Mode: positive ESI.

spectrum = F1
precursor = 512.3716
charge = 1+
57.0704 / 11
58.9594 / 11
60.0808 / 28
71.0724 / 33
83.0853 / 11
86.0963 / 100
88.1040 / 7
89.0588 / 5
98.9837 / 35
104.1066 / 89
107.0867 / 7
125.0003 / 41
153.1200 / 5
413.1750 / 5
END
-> C25H55NO7P+; most likely C25H54NO7P as [M+H]+. No structure assigned. Class: Glycerophospholipids. RT = 132 s.
Possible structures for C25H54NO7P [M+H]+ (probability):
- 1-O-(2-methoxyhexadecyl)-glycerol-3-phosphocholine, CCCCCCCCCCCCCCC(COCC(O)COP(=O)([O-])OCC[N+](C)(C)C)OC, p=0.30
- none of these, p=0.70
Fragment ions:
- 125.0003 = C2H6O4P+
- 104.1066 = C5H14NO+
- 98.9837 = H4O4P+
- 86.0963 = C5H12N+
- 83.0853 = C6H11+
- 60.0808 = C3H10N+
- 57.0704 = C4H9+

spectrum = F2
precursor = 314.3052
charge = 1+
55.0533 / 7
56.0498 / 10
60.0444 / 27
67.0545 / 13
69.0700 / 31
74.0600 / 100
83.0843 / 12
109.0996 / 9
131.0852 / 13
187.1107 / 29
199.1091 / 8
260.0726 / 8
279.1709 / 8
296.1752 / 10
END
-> Ion formula probably C19H40NO2+. RT = 132 s.
Possible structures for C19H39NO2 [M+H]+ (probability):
- 1-amino-3-[(E)-hexadec-7-enoxy]propan-2-ol, CCCCCCCCC=CCCCCCCOCC(O)CN, p=0.06
- none of these, p=0.94
Fragment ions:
- 74.0600 = C3H8NO+
- 69.0700 = C5H9+
- 67.0545 = C5H7+
- 60.0444 = C2H6NO+
- 56.0498 = C3H6N+
- 55.0533 = C4H7+

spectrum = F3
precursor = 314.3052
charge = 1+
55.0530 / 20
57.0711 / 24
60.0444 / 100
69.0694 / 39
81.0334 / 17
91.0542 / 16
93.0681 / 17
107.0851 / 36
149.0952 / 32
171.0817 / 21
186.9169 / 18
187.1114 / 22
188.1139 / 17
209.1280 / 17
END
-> Ion formula probably C19H40NO2+. RT = 132 s

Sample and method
Species: Tunicata
Instrument: 6545 Q-TOF LC/MS
Preparation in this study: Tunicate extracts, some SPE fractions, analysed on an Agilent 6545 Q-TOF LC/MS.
Method: Agilent 6545 Q-TOF LC/MS
Material: tunicate
Project: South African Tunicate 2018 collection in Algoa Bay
